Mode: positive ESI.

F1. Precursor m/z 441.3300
58.0656, 30; 102.0914, 999 (C5H12NO+); 123.1170, 116 (C9H15+); 140.1434, 146 (C9H18N+); 256.1663, 36;
345.9382, 36; 407.3717, 31; 441.3317, 518 (C24H45N2O5+ precursor)
Assignment: C24H45N2O5+; most likely C24H44N2O5 as [M+H]+. No structure assigned. Eluted at 1.8 min.
Candidates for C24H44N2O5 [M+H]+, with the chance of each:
  CC1(C)CC(OC(=O)CCC(=O)OC2CC(C)(C)N(CCO)C(C)(C)C2)CC(C)(C)N1 (in silico) (0.16)
  none of these (0.84)

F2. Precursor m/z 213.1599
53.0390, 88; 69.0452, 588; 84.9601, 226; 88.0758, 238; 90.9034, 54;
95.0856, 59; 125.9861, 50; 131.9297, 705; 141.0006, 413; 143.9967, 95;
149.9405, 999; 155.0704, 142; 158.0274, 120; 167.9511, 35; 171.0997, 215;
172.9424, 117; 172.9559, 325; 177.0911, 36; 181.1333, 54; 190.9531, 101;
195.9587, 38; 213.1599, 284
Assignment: Ion formula probably C11H21N2O2+. This spectrum alone may not be enough to confirm it. Much of the strong signal is not assigned to this ion. Eluted at 1.9 min.

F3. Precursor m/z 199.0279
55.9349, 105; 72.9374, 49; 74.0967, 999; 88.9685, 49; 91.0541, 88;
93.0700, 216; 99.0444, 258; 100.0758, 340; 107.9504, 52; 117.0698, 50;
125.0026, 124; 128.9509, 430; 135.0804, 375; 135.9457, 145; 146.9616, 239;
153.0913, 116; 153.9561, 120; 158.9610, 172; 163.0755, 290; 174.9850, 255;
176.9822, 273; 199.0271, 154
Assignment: Fragments with one fitting formula: 91.0541 C7H7+. Eluted at 1.9 min.

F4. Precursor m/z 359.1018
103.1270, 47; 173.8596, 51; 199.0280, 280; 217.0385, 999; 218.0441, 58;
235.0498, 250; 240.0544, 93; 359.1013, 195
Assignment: Tentative formulas, best first: C13H19N4O6S+, score 0.27. Eluted at 1.9 min.

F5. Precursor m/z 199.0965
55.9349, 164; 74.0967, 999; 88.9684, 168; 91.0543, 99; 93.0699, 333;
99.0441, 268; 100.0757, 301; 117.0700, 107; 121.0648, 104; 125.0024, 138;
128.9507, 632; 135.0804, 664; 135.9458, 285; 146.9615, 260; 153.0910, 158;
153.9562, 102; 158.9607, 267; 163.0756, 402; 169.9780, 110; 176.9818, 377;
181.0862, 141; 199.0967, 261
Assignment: Ion formula probably C10H15O4+. A better scan would help confirm this. Much of the strong signal is not assigned to this ion. Eluted at 1.9 min.

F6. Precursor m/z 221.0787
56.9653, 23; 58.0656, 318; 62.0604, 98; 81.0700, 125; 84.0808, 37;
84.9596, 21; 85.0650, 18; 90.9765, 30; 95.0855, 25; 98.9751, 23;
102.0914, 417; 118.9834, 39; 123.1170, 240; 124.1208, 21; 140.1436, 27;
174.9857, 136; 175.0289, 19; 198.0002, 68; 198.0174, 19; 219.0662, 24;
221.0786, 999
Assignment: Ion formula probably C10H14NaO4+. Another ion of the same compound would help confirm this. Eluted at 1.9 min.

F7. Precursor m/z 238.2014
59.0495, 64 (C3H7O+); 69.0450, 98; 84.9599, 84; 89.0599, 999 (C4H9O2+); 133.0862, 316;
134.9023, 71; 155.9739, 65; 175.0288, 63; 178.0871, 72; 214.9149, 74;
215.0096, 101; 220.0966, 75; 220.1345, 85
Assignment: Ion formula probably C11H28NO4+. This spectrum alone may not be enough to confirm it. Eluted at 2.1 min.

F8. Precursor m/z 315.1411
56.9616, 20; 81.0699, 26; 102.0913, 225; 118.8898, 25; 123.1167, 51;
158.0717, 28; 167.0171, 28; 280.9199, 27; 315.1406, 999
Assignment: Fragments with one fitting formula: 123.1167 C9H15+, 81.0699 C6H9+. Eluted at 2.2 min.

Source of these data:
Mass spectrometer: Q Exactive
Method: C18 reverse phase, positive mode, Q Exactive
Run type: blank
Dataset: ONR Primary - plasma
